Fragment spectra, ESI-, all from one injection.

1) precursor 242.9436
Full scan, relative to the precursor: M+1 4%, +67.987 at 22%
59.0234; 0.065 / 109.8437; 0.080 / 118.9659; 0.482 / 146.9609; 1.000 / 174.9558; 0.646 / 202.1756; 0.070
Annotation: Likely inorganic or metal-containing ion. A better scan would help confirm this. Confidence 0.78. RT = 3.9 min Energy setting: 35.

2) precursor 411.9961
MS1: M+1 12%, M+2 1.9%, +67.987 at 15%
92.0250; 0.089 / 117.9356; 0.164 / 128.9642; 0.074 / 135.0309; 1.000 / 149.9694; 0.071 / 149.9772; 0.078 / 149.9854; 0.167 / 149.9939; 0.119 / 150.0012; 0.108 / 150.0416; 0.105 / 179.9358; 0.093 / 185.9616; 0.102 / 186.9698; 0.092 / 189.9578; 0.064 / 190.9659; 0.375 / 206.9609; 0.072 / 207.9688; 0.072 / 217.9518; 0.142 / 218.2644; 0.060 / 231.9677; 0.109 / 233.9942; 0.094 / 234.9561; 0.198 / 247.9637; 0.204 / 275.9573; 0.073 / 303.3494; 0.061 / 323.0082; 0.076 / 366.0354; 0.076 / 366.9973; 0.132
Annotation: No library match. No confident formula. RT = 3.9 min Energy setting: 35.

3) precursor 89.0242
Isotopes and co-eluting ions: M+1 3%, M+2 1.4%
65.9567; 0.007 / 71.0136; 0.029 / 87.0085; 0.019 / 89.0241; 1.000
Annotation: Tentative composition C3H5O3-. Confidence 0.56. RT = 3.9 min Energy setting: 35.
Structure candidates for C3H6O3 [M-H]-, most likely first: Lactic acid, CC(O)C(=O)O (0.07) | Dihydroxyacetone, O=C(CO)CO (0.05) | not listed (0.88)
Fragment ions: 89.0241: C3H5O3- (precursor) | 71.0136: C3H3O2- loss of H2O

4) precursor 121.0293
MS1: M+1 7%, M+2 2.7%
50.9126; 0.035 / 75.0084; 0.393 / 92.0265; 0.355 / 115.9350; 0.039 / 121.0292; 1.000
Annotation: Tentative composition C7H5O2-. RT = 3.9 min Energy setting: 35.

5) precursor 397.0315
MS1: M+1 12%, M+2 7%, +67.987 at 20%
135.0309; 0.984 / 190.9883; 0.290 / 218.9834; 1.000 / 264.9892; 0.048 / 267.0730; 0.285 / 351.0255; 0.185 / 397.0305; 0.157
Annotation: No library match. Candidate ion formulas, none certain: C10H15N4O9P2-, score 0.15. Neutral losses: CH2O2 to 351.0255. RT = 3.9 min Energy setting: 35.

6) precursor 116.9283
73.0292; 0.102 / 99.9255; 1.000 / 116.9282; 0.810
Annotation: Likely inorganic or metal-containing ion. Confidence 0.65. RT = 3.9 min Energy setting: 35.

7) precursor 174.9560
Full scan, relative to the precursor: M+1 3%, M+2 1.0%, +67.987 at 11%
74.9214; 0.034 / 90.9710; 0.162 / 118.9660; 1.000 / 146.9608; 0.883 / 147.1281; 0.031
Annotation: Reads as calcium adduct ion (CaC3H3O6-). Confidence 0.89. RT = 3.9 min Energy setting: 35.

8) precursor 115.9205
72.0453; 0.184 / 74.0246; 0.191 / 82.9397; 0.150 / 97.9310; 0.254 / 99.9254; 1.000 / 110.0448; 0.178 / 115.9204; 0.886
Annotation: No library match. No confident formula. RT = 3.9 min Energy setting: 35.

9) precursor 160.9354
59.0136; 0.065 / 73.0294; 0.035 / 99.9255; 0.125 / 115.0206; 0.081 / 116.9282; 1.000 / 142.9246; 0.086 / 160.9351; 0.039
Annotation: Likely inorganic or metal-containing ion. Confidence 0.80. RT = 3.9 min Energy setting: 35.

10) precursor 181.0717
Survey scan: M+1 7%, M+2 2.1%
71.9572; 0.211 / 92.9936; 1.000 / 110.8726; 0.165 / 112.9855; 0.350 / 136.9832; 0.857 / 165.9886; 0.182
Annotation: Tentative composition C6H13O6-. A better scan would help confirm this. Some main peaks are unassigned, so the spectrum may be mixed. RT = 3.9 min Energy setting: 35.

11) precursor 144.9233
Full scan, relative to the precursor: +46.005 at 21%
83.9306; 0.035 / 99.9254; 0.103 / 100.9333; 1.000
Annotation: Likely inorganic or metal-containing ion. Confidence 0.80. RT = 3.9 min Energy setting: 35.

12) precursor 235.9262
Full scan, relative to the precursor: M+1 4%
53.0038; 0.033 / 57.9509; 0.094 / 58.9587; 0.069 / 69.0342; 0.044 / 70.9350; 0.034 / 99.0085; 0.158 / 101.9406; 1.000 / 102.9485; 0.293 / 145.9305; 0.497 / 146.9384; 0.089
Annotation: Likely inorganic or metal-containing ion. Confidence 0.80. RT = 3.9 min Energy setting: 35.

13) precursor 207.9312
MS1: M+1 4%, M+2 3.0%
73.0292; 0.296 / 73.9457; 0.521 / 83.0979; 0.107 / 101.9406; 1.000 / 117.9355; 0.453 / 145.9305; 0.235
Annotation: Likely inorganic or metal-containing ion. Confidence 0.80. RT = 3.9 min Energy setting: 35.

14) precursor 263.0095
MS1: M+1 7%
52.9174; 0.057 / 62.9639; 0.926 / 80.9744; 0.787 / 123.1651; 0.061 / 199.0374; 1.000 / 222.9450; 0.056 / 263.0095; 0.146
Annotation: Tentative composition C5H13O8P2-. Confidence 0.89. RT = 3.9 min Energy setting: 35.
Fragment ions: 263.0095: C5H13O8P2- (precursor) | 80.9744: H2O3P- loss of C5H11O5P

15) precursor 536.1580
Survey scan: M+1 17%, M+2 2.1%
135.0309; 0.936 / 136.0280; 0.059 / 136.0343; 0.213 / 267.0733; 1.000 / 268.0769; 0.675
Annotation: Ion formula C20H23N8O10-; adduct and structure open. The selected precursor is its M+1 isotope peak. Confidence 0.97. RT = 4.0 min Energy setting: 35.

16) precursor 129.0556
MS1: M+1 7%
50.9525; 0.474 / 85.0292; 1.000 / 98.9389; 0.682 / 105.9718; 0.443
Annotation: Tentative composition C6H9O3-. Some main peaks are unassigned, so the spectrum may be mixed. RT = 4.0 min Energy setting: 35.

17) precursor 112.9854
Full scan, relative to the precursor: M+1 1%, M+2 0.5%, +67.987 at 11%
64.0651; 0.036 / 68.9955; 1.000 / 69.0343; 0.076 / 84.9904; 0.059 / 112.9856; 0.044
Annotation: [M-H]- of C2HF3O2, probably Trifluoroacetic acid, O=C(O)C(F)(F)F. Class: Carboxylic acids and derivatives. Confidence 0.81. RT = 4.0 min Energy setting: 35.
Structure candidates for C2HF3O2 [M-H]-, most likely first: Trifluoroacetic acid, O=C(O)C(F)(F)F (0.81) | not listed (0.19)
Fragment ions: 112.9856: C2F3O2- (precursor) | 84.9904: CF3O- loss of CO | 68.9955: CF3- loss of CO2

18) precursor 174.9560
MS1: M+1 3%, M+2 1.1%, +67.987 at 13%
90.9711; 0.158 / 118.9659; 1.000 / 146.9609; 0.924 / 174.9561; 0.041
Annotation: Reads as calcium adduct ion (CaC3H3O6-). Confidence 0.89. RT = 4.0 min Energy setting: 35.

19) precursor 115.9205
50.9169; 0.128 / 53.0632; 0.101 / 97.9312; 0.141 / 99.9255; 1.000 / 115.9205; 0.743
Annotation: Likely inorganic or metal-containing ion. Confidence 0.65. RT = 4.0 min Energy setting: 35.

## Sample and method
Source: Homo sapiens
Instrument: Thermo Fusion Tribrid Orbitrap
Sample metadata: material: colon biopsy; treatment: none (non-IBD control); clinical group: non-IBD control; factor: Control; sample source: Biopsy; chromatography: Reversed phase; ACQUITY UPLC CSH C18 (100 x 1 mm, 1.7 um)
Project: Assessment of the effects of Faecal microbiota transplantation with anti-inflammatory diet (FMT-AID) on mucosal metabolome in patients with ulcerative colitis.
